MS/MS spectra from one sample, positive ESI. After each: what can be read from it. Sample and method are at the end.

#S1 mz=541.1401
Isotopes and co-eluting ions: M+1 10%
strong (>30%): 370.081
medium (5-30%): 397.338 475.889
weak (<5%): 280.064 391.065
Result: Candidate ion formulas, none certain: C24H30ClN2O8S+ (77% of fragment height). It comes off at 13.6 min. Energy setting: 35.

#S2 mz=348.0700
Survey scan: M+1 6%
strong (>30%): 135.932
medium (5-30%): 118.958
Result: Reads as inorganic or metal-containing ion. Confidence 0.65. It comes off at 14.0 min. Energy setting: 35.

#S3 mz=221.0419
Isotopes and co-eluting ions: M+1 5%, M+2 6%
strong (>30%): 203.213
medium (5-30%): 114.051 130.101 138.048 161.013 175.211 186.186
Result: Best ion formula, uncertain: C6H14KO6+. This ion alone may not settle the call. Much of the strong signal is not assigned to this ion. It comes off at 12.2 min. Energy setting: 35.

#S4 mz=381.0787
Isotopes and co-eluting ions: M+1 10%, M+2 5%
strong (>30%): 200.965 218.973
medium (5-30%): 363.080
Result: Reads as inorganic or metal-containing ion. Confidence 0.65. It comes off at 13.8 min. Energy setting: 35.

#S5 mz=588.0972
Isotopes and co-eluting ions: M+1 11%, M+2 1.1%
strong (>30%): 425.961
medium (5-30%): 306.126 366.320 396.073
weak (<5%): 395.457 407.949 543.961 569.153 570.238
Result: Candidate ion formulas, none certain: C18H28N3O15P2+ (63% of fragment height). It comes off at 13.5 min. Energy setting: 35.

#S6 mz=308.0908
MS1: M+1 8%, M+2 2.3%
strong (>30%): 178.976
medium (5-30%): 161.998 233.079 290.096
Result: Candidate ion formulas, none certain: C10H18N3O6S+ (52% of fragment height). It comes off at 14.4 min. Energy setting: 35.

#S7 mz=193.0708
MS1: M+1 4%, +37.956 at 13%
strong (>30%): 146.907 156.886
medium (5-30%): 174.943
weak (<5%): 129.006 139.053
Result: Best ion formula, uncertain: C7H13O6+. This scan alone may not settle the call. Much of the strong signal is not assigned to this ion. It comes off at 13.3 min. Energy setting: 35.

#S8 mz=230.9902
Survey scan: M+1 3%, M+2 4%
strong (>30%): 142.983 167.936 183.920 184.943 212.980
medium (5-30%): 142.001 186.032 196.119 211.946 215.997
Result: Reads as inorganic or metal-containing ion. Confidence 0.65. It comes off at 14.8 min. Energy setting: 35.

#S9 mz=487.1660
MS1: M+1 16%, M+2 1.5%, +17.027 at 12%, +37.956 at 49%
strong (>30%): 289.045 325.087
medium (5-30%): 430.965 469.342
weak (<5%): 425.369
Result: Candidate ion formulas, none certain: C26H26F3N2O2S+ (67% of fragment height). It comes off at 12.9 min. Energy setting: 35.

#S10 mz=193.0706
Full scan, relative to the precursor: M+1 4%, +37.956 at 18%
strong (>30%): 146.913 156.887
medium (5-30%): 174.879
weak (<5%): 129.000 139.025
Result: Best ion formula, uncertain: C7H13O6+. This scan alone may not settle the call. Much of the strong signal is not assigned to this ion. It comes off at 13.4 min. Energy setting: 35.

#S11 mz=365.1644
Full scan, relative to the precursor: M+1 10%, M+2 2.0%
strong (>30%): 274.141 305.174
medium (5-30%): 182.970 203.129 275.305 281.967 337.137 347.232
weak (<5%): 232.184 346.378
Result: Best ion formula, uncertain: C12H29O12+. This ion alone may not settle the call. Much of the strong signal is not assigned to this ion. It comes off at 12.2 min. Energy setting: 35.

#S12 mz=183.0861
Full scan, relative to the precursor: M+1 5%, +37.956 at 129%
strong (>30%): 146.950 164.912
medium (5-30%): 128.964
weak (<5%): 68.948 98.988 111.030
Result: Best ion formula, uncertain: C6H15O6+. Much of the strong signal is not assigned to this ion. It comes off at 12.2 min. Energy setting: 35.

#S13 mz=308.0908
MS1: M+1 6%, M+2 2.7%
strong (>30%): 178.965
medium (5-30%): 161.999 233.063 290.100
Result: Candidate ion formulas, none certain: C10H18N3O6S+ (58% of fragment height). It comes off at 16.7 min. Energy setting: 35.

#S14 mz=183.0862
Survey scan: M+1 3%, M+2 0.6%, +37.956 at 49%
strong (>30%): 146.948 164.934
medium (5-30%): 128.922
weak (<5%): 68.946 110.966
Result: Best ion formula, uncertain: C6H15O6+. This scan alone may not settle the call. Much of the strong signal is not assigned to this ion. It comes off at 12.6 min. Energy setting: 35.

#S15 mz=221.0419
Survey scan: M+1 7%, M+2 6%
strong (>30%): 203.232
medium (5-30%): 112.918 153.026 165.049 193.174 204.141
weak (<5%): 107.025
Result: Best ion formula, uncertain: C6H14KO6+. This ion alone may not settle the call. Much of the strong signal is not assigned to this ion. It comes off at 12.2 min. Energy setting: 35.

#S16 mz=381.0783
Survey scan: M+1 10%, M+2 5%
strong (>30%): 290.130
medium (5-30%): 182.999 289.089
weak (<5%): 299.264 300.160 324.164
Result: Candidate ion formulas, none certain: C13H23N2O5P2S+ (55% of fragment height). It comes off at 12.2 min. Energy setting: 35.

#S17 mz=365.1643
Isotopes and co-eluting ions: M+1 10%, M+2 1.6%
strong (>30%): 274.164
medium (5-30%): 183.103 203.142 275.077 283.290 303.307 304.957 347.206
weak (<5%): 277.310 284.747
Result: Best ion formula, uncertain: C12H29O12+. This ion alone may not settle the call. It comes off at 12.2 min. Energy setting: 35.

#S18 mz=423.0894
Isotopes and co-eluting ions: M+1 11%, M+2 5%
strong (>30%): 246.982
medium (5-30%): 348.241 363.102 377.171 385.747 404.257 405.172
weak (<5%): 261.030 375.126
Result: Candidate ion formulas, none certain: C13H20N4O10P+ (35% of fragment height). It comes off at 14.1 min. Energy setting: 35.

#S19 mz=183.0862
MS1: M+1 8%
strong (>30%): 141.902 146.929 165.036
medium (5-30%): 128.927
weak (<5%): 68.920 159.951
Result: Best ion formula, uncertain: C6H15O6+. This scan alone may not settle the call. Much of the strong signal is not assigned to this ion. It comes off at 17.0 min. Energy setting: 35.

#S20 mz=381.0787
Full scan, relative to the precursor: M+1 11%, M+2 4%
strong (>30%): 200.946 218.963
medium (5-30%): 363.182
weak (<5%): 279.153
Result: Reads as inorganic or metal-containing ion. Confidence 0.65. It comes off at 13.8 min. Energy setting: 35.

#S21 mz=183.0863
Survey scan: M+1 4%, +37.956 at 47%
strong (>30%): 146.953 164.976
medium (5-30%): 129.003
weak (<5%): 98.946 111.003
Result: Best ion formula, uncertain: C6H15O6+. Much of the strong signal is not assigned to this ion. It comes off at 12.6 min. Energy setting: 35.

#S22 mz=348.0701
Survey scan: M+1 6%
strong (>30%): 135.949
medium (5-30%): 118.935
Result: Reads as inorganic or metal-containing ion. Confidence 0.65. It comes off at 13.9 min. Energy setting: 35.

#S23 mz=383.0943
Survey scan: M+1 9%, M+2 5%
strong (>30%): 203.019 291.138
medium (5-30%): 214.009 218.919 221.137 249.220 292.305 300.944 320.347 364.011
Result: Candidate ion formulas, none certain: C13H23N2O7S2+ (48% of fragment height). It comes off at 12.5 min. Energy setting: 35.

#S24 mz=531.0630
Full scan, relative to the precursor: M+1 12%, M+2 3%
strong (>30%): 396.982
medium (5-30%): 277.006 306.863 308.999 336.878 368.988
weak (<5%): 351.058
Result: Reads as inorganic or metal-containing ion. Confidence 0.65. It comes off at 16.9 min. Energy setting: 35.

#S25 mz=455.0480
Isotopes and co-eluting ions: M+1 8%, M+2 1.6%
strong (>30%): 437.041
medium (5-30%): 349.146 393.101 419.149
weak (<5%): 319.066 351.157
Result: Candidate ion formulas, none certain: C15H21O12P2+ (54% of fragment height). It comes off at 14.8 min. Energy setting: 35.

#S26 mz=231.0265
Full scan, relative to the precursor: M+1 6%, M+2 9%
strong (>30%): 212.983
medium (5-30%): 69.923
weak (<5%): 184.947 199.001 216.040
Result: Best ion formula, uncertain: C7H12KO6+. This ion alone may not settle the call. Much of the strong signal is not assigned to this ion. It comes off at 13.5 min. Energy setting: 35.

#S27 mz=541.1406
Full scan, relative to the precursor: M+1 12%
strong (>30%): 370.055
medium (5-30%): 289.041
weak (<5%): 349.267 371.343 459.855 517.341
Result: Candidate ion formulas, none certain: C17H31N2NaO14P+ (60% of fragment height); C24H30ClN2O8S+ (60% of fragment height). It comes off at 13.6 min. Energy setting: 35.

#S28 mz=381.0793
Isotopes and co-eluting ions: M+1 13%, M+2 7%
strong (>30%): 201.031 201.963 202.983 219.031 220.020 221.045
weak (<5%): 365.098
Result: Candidate ion formulas, none certain: C13H21N2O7S2+ (94% of fragment height). It comes off at 13.2 min. Energy setting: 35.

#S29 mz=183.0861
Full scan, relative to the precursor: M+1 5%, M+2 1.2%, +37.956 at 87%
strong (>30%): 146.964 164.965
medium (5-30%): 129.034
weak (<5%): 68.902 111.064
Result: Best ion formula, uncertain: C6H15O6+. Much of the strong signal is not assigned to this ion. It comes off at 12.2 min. Energy setting: 35.

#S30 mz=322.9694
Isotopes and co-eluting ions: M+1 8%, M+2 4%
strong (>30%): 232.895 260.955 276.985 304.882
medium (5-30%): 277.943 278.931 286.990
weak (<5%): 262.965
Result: Reads as inorganic or metal-containing ion. Confidence 0.65. It comes off at 16.9 min. Energy setting: 35.

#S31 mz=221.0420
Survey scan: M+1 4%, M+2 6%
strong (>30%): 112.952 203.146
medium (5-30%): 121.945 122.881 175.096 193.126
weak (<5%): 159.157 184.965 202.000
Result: Best ion formula, uncertain: C6H14KO6+. This ion alone may not settle the call. Much of the strong signal is not assigned to this ion. It comes off at 12.6 min. Energy setting: 35.

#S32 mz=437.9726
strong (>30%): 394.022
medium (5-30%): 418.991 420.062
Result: Reads as inorganic or metal-containing ion. This scan alone may not settle the call. Confidence 0.77. It comes off at 15.0 min. Energy setting: 35.

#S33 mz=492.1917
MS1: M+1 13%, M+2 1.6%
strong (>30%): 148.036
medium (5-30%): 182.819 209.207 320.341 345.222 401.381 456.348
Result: Candidate ion formulas, none certain: C20H35N3O7PS+ (53% of fragment height). It comes off at 12.4 min. Energy setting: 35.

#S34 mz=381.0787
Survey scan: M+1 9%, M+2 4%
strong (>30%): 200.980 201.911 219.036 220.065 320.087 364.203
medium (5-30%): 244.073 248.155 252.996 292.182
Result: Candidate ion formulas, none certain: C13H21N2O7S2+ (54% of fragment height). It comes off at 14.4 min. Energy setting: 35.

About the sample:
Listed for the study as a whole: Petroselinum crispum, blank sample
Instrument: LTQ-FT (Thermo Fisher Scientific)
This injection: treatment: cultivation shelf grown; tissue: shoot; organism: Petroselinum crispum; cultivar: Paramount
Study: LC-MS analysis of parsley
